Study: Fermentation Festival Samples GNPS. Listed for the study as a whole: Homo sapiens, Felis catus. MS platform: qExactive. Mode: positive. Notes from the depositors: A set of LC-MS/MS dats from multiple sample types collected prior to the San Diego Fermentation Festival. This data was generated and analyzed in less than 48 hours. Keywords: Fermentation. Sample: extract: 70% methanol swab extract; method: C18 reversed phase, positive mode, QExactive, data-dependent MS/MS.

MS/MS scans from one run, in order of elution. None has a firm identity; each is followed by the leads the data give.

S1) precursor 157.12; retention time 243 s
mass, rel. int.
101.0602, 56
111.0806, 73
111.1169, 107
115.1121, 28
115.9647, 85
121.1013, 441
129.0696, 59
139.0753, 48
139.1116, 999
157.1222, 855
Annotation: By mass alone: 111.0806 C7H11O+.

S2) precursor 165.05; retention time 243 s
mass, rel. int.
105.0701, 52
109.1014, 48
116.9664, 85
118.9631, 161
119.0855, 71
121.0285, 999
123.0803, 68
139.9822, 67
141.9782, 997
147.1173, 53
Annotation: By mass alone: 105.0701 C8H9+.

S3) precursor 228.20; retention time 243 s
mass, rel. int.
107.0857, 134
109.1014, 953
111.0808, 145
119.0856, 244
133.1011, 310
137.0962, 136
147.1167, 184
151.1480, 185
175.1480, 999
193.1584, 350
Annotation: Not annotated.

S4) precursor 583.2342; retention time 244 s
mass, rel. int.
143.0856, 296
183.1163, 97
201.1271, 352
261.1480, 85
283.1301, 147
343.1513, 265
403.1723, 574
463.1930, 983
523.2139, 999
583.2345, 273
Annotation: By mass alone: 143.0856 C11H11+.

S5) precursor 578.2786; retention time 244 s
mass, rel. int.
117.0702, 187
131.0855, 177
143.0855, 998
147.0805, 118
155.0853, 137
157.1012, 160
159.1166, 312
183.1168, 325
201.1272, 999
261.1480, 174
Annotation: By mass alone: 159.1166 C12H15+, 157.1012 C12H13+, 155.0853 C12H11+, 143.0855 C11H11+, 131.0855 C10H11+, 117.0702 C9H9+.

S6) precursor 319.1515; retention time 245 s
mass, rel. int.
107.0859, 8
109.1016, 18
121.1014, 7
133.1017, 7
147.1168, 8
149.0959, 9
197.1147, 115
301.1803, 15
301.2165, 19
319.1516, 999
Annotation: By mass alone: 147.1168 C11H15+, 133.1017 C10H13+, 121.1014 C9H13+, 109.1016 C8H13+, 107.0859 C8H11+.

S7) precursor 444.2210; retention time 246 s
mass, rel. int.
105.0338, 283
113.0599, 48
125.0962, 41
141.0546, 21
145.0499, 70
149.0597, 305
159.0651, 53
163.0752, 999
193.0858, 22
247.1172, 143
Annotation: Not annotated.

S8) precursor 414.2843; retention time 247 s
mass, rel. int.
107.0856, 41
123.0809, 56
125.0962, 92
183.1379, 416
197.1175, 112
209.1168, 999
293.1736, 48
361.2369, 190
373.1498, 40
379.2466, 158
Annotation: By mass alone: 125.0962 C8H13O+, 123.0809 C8H11O+.

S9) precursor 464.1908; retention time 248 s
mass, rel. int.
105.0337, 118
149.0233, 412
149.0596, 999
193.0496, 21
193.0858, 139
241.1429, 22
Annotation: Not annotated.

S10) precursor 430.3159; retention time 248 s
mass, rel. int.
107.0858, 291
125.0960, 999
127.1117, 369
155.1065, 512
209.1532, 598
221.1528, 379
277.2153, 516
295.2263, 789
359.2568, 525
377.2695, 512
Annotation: By mass alone: 155.1065 C9H15O2+, 127.1117 C8H15O+, 125.0960 C8H13O+, 107.0858 C8H11+.

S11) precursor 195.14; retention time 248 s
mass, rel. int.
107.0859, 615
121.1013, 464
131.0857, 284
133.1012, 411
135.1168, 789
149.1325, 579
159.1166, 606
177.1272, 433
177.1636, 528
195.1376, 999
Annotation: By mass alone: 121.1013 C9H13+, 107.0859 C8H11+.

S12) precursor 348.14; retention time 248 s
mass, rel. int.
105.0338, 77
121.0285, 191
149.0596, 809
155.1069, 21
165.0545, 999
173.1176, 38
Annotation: No annotation.

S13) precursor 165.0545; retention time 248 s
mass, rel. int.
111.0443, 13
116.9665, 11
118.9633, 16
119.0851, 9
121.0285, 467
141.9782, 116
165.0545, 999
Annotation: Not annotated.

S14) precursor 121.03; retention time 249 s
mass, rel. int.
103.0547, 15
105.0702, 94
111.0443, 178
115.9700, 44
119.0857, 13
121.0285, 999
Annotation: No annotation.

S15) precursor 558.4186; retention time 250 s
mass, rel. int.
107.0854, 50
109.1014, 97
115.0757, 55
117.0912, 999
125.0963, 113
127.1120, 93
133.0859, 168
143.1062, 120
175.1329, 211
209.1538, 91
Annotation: By mass alone: 133.0859 C6H13O3+, 127.1120 C8H15O+, 125.0963 C8H13O+, 117.0912 C6H13O2+, 115.0757 C6H11O2+, 109.1014 C8H13+, 107.0854 C8H11+.
